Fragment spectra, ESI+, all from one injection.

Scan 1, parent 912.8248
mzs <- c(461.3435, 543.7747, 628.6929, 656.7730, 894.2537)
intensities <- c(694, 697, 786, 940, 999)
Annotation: Best ion formula, uncertain: C59H108NO5+. The selected precursor is its M+2 isotope peak. Retention time: 72.4 min.

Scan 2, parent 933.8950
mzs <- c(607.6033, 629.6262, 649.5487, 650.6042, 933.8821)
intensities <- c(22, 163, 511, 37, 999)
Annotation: Best ion formula, uncertain: C59H117N2O5+. This ion alone may not settle the call. Retention time: 72.3 min.

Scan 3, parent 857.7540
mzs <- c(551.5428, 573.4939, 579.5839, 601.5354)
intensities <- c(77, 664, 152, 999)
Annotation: Best ion formula, uncertain: C55H101O6+. Retention time: 72.1 min.

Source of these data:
Organism: Mus musculus
Acquired on: LTQ Orbitrap Velos
Study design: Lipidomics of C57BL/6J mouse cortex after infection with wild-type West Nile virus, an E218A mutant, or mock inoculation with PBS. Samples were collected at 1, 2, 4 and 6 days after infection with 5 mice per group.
Extract: MPLEx chloroform/methanol, lipid phase
Method: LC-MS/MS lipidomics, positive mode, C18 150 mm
Material: brain cortex
Treatment: West Nile virus E218A mutant
Strain: C57BL/6J
Time: 2 days
Title: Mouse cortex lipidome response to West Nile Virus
